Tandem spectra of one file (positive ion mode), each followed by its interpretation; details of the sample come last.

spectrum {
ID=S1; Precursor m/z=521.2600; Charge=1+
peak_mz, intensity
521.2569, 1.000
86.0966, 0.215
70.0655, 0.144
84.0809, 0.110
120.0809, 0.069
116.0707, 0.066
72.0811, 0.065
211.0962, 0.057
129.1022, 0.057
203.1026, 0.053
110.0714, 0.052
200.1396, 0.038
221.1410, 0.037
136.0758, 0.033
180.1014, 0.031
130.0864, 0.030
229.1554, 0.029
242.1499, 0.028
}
Small ions: 120.0809 C8H10N+, 116.0707 C5H10NO2+, 86.0966 C5H12N+, 84.0809 C5H10N+, 70.0655 C4H8N+. Often a marker: 120.0809 (phenylalanine immonium), 86.0966 (leucine or isoleucine immonium), 84.0809 (lysine or pipecolate immonium); isomers are possible. tR 2.2 min.

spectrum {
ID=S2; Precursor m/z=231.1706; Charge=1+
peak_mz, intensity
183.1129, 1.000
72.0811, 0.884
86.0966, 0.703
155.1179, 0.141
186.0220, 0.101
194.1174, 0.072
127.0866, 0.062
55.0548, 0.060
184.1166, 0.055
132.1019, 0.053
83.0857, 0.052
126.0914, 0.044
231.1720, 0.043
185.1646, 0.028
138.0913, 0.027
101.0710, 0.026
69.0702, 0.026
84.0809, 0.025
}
C11H23N2O3+; most likely C11H22N2O3 as [M+H]+. No structure assigned. A better scan would help confirm this. Estimated probability 0.93. tR 2.2 min.
Chance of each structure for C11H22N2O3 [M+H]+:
Valylleucine, CC(C)CC(NC(=O)C(N)C(C)C)C(=O)O 15%
ValylIsoleucine, CCC(C)C(NC(=O)C(N)C(C)C)C(=O)O 10%
none of these 75%

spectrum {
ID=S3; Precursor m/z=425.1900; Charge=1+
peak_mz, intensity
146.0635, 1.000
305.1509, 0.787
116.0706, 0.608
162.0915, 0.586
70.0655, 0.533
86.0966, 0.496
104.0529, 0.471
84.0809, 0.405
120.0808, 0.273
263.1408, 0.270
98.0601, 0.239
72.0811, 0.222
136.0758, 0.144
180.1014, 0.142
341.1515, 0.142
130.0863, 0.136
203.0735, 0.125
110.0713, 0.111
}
Small ions: 120.0808 C8H10N+, 116.0706 C5H10NO2+, 86.0966 C5H12N+, 84.0809 C5H10N+, 70.0655 C4H8N+. Often a marker: 120.0808 (phenylalanine immonium), 86.0966 (leucine or isoleucine immonium), 84.0809 (lysine or pipecolate immonium); isomers are possible. tR 2.3 min.

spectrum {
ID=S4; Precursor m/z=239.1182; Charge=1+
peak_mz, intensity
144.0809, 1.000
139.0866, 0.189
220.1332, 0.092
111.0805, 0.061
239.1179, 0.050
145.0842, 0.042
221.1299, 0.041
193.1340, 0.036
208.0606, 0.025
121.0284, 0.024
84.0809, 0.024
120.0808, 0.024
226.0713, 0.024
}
C15H15N2O+; most likely C15H14N2O as [M+H]+. No structure assigned. Estimated probability 0.79. tR 2.2 min.

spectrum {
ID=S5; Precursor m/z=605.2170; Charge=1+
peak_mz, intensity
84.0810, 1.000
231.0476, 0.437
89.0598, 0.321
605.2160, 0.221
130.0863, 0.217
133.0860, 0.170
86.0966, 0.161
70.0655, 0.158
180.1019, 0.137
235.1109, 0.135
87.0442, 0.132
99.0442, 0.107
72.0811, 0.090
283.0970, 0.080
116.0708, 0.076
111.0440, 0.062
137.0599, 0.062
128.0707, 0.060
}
Small ions: 89.0598 C4H9O2+, 87.0442 C4H7O2+, 86.0966 C5H12N+, 84.0810 C5H10N+, 70.0655 C4H8N+. Often a marker: 89.0598 (polyethylene glycol unit), 86.0966 (leucine or isoleucine immonium), 84.0810 (lysine or pipecolate immonium); isomers are possible. tR 2.4 min.

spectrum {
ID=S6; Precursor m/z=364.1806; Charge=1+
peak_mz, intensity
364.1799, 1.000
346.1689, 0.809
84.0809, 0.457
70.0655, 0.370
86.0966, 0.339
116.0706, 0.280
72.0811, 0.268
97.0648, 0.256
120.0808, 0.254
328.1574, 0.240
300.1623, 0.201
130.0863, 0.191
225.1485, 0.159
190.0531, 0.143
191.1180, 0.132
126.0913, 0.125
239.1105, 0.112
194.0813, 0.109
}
Tentative composition C16H30NO6S+. Estimated probability 0.50. tR 2.3 min.

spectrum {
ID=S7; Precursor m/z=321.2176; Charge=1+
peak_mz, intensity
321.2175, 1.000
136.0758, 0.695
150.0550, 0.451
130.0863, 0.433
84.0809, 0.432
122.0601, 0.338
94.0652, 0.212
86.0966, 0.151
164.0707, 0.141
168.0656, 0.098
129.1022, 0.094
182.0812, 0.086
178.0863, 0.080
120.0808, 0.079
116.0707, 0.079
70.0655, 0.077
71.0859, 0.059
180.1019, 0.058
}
C18H29N2O3+; most likely C18H28N2O3 as [M+H]+. No structure assigned. Estimated probability 0.80. tR 2.2 min.

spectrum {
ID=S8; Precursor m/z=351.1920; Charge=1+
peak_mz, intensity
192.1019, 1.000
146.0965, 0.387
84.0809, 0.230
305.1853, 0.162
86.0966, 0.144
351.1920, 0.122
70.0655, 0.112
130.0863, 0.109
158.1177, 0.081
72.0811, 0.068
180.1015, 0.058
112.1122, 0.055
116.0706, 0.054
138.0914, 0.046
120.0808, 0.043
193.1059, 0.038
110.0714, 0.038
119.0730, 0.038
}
Main product ions: 305.1853 C17H25N2O3+, 192.1019 C11H14NO2+, 146.0965 C10H12N+, 86.0966 C5H12N+, 84.0809 C5H10N+, 70.0655 C4H8N+. C18H27N2O5+; most likely C18H26N2O5 as [M+H]+. No structure assigned. Estimated probability 0.84. tR 2.3 min.
Chance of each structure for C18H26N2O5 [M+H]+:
CC(C)CC(NC(=O)C(C)NC(Cc1ccccc1)C(=O)O)C(=O)O (in silico) 9%
CCC(C)C(NC(=O)C(C)NC(Cc1ccccc1)C(=O)O)C(=O)O (in silico) 3%
none of these 88%

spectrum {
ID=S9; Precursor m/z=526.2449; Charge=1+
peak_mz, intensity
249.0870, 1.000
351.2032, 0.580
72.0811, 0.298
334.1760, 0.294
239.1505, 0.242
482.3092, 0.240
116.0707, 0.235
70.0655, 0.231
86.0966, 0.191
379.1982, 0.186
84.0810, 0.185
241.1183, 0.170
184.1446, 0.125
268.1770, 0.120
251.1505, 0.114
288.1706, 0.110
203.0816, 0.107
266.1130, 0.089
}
Small ions: 116.0707 C5H10NO2+, 86.0966 C5H12N+, 84.0810 C5H10N+, 72.0811 C4H10N+, 70.0655 C4H8N+. Often a marker: 86.0966 (leucine or isoleucine immonium), 84.0810 (lysine or pipecolate immonium), 70.0655 (proline immonium); isomers are possible. tR 2.1 min.

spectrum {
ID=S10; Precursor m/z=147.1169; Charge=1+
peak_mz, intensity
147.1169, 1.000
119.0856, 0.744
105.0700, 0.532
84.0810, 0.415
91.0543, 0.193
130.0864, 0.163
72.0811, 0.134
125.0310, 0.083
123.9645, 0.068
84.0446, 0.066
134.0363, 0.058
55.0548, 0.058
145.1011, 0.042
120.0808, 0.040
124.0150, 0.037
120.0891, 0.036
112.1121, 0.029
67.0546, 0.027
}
Losses from the precursor: C2H4 to 119.0856, C3H6 to 105.0700, C4H8 to 91.0543. Small ions: 145.1011 C11H13+, 119.0856 C9H11+, 105.0700 C8H9+, 91.0543 C7H7+, 55.0548 C4H7+. Often a marker: 91.0543 (benzyl or tropylium); isomers are possible. tR 2.2 min.

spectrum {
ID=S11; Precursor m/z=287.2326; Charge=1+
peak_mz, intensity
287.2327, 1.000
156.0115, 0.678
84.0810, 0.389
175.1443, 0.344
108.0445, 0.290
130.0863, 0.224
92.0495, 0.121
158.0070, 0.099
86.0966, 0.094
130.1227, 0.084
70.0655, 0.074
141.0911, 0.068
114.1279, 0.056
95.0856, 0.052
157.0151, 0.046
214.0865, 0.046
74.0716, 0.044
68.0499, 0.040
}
Small ions: 114.1279 C7H16N+, 95.0856 C7H11+, 86.0966 C5H12N+, 84.0810 C5H10N+, 70.0655 C4H8N+. Often a marker: 84.0810 (lysine or pipecolate immonium); isomers are possible. tR 2.4 min.

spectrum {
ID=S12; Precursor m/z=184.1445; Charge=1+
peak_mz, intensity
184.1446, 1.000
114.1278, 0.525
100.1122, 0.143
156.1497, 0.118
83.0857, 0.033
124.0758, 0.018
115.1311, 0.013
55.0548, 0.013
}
Assigned ions: 156.1497 C8H18N3+, 114.1278 C7H16N+, 100.1122 C6H14N+. C9H18N3O+; most likely C9H17N3O as [M+H]+. No structure assigned. Class: Carboxylic acids and derivatives. Estimated probability 0.89. tR 2.1 min.
Chance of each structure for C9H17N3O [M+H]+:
CCCCCC1C(=O)N=C(N)N1C (in silico) 16%
none of these 84%

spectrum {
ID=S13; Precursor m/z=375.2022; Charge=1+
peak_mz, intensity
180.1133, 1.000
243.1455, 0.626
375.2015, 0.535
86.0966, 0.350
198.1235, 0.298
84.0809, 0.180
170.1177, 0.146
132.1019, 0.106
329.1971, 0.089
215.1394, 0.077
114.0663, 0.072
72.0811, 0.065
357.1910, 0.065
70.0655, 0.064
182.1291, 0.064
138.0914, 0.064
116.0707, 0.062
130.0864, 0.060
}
C19H27N4O4+; most likely C19H26N4O4 as [M+H]+. No structure assigned. Estimated probability 0.83. tR 2.1 min.

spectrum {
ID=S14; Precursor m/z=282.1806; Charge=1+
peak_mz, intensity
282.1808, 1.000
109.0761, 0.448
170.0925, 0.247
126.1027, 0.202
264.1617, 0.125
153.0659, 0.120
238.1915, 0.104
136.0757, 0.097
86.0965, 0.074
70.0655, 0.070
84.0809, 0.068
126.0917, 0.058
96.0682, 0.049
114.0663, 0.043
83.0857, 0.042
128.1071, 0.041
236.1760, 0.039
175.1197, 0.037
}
C14H24N3O3+; most likely C14H23N3O3 as [M+H]+. No structure assigned. Estimated probability 0.81. tR 2.2 min.

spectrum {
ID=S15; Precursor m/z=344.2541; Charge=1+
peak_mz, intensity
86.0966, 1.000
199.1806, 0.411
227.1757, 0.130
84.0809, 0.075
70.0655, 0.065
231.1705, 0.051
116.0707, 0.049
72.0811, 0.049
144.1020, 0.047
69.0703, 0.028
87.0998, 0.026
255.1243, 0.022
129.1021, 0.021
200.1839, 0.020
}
[M+H]+ of C17H33N3O4; a weak lead is Leu-Ile-Val, CCC(C)C(NC(=O)C(N)CC(C)C)C(=O)NC(C(=O)O)C(C)C or something close to it. Estimated probability 0.51. tR 2.2 min.
Chance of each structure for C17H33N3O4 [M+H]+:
Leu-Leu-Val, CC(C)CC(N)C(=O)NC(CC(C)C)C(=O)NC(C(=O)O)C(C)C 5%
Ile-Leu-Val, CCC(C)C(N)C(=O)NC(CC(C)C)C(=O)NC(C(=O)O)C(C)C 3%
Leu-Ile-Val, CCC(C)C(NC(=O)C(N)CC(C)C)C(=O)NC(C(=O)O)C(C)C 3%
none of these 89%

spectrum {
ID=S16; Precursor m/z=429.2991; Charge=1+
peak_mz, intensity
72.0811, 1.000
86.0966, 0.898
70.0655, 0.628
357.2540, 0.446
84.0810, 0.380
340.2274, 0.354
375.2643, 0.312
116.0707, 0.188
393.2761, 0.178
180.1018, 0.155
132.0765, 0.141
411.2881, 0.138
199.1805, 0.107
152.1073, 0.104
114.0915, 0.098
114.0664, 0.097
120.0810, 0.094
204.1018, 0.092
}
C22H41N2O6+; most likely C22H40N2O6 as [M+H]+. No structure assigned. Estimated probability 0.89. tR 2.4 min.

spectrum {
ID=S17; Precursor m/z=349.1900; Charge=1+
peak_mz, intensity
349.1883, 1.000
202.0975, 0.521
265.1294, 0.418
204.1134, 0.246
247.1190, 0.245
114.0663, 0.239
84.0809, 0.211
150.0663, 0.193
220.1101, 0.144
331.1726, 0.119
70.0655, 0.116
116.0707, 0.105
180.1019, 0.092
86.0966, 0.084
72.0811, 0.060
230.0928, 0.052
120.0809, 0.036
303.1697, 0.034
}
Small ions: 116.0707 C5H10NO2+, 86.0966 C5H12N+, 84.0809 C5H10N+, 72.0811 C4H10N+, 70.0655 C4H8N+. Often a marker: 86.0966 (leucine or isoleucine immonium), 84.0809 (lysine or pipecolate immonium), 70.0655 (proline immonium); isomers are possible. tR 2.2 min.

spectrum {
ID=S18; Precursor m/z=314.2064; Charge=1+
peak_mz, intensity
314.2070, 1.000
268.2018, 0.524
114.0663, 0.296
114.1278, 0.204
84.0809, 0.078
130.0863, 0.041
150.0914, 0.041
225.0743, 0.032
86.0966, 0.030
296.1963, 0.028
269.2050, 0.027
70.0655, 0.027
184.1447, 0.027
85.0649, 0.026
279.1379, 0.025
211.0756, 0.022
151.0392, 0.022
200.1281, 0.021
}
Ranked ion formulas (unconfirmed): C15H28N3O4+ 0.86. Top candidate: [M+H]+ of C15H27N3O4. Losses from the precursor: CH2O2 to 268.2018. Small ions: 114.1278 C7H16N+, 86.0966 C5H12N+, 84.0809 C5H10N+, 70.0655 C4H8N+. tR 2.4 min.

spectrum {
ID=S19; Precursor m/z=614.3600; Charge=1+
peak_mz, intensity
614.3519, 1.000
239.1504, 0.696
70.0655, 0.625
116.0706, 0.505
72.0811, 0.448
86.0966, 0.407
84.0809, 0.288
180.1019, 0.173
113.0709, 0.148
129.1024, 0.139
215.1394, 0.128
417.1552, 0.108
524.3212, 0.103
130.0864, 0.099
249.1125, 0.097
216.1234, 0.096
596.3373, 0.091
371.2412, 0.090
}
Small ions: 116.0706 C5H10NO2+, 86.0966 C5H12N+, 84.0809 C5H10N+, 72.0811 C4H10N+, 70.0655 C4H8N+. Often a marker: 86.0966 (leucine or isoleucine immonium), 84.0809 (lysine or pipecolate immonium), 70.0655 (proline immonium); isomers are possible. tR 2.3 min.

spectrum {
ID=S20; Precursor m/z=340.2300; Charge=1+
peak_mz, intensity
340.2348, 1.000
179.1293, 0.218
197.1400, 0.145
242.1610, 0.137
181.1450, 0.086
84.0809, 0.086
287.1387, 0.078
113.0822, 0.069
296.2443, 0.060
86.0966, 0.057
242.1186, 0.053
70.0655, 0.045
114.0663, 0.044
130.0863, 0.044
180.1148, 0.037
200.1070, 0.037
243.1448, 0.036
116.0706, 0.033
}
Small ions: 116.0706 C5H10NO2+, 86.0966 C5H12N+, 84.0809 C5H10N+, 70.0655 C4H8N+. Often a marker: 86.0966 (leucine or isoleucine immonium), 84.0809 (lysine or pipecolate immonium), 70.0655 (proline immonium); isomers are possible. tR 2.2 min.

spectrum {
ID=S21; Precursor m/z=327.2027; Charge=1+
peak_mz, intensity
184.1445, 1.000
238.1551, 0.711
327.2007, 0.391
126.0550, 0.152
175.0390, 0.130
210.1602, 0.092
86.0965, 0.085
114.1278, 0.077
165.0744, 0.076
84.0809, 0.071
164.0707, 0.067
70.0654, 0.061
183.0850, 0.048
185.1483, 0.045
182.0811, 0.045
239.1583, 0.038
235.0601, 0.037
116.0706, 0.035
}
Tentative composition C15H27N4O4+. Estimated probability 0.57. tR 2.3 min.

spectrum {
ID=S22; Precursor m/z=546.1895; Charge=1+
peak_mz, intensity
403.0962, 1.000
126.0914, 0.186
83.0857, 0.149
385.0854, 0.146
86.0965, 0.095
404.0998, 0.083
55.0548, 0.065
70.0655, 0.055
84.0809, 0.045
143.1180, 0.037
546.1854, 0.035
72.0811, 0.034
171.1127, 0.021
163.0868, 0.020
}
Small ions: 86.0965 C5H12N+, 83.0857 C6H11+, 70.0655 C4H8N+, 55.0548 C4H7+. tR 2.2 min.

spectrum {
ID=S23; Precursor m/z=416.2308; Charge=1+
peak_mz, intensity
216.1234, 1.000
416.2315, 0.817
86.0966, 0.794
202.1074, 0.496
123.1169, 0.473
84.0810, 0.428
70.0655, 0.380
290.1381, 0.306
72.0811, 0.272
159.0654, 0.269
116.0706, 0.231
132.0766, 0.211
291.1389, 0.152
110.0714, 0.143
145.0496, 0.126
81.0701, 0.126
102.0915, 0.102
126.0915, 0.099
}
Small ions: 123.1169 C9H15+, 86.0966 C5H12N+, 84.0810 C5H10N+, 72.0811 C4H10N+, 70.0655 C4H8N+. Often a marker: 86.0966 (leucine or isoleucine immonium), 84.0810 (lysine or pipecolate immonium), 70.0655 (proline immonium); isomers are possible. tR 2.2 min.

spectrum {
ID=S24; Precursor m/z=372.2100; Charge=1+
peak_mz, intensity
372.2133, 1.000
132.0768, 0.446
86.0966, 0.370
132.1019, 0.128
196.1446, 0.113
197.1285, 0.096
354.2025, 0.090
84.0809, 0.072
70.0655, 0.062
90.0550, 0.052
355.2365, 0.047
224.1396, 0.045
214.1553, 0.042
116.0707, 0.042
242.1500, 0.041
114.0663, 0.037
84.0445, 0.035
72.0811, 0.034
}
Small ions: 116.0707 C5H10NO2+, 90.0550 C3H8NO2+, 86.0966 C5H12N+, 84.0809 C5H10N+, 70.0655 C4H8N+. Often a marker: 86.0966 (leucine or isoleucine immonium), 84.0809 (lysine or pipecolate immonium); isomers are possible. tR 2.2 min.

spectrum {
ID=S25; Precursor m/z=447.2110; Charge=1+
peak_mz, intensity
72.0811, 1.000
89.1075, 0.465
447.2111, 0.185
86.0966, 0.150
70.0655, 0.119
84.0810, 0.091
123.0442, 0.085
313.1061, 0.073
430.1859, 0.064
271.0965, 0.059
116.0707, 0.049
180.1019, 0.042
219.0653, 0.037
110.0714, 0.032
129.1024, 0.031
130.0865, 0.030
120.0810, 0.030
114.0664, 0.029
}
Ranked ion formulas (unconfirmed): C23H31N2O7+ 0.53. Small ions: 89.1075 C4H13N2+, 86.0966 C5H12N+, 84.0810 C5H10N+, 72.0811 C4H10N+, 70.0655 C4H8N+. tR 2.4 min.

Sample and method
Sample origin: Homo sapiens
Instrument: Q Exactive
Preparation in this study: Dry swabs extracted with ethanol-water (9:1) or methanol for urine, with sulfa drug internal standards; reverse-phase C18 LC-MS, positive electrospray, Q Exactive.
Sample metadata: clinical group: healthy; extract: ethanol-water (9:1); method: C18 positive ESI, Q Exactive; material: feces
Dataset: Amerindians UrbanizationGradient
Keywords: feces, urine, skin, urban
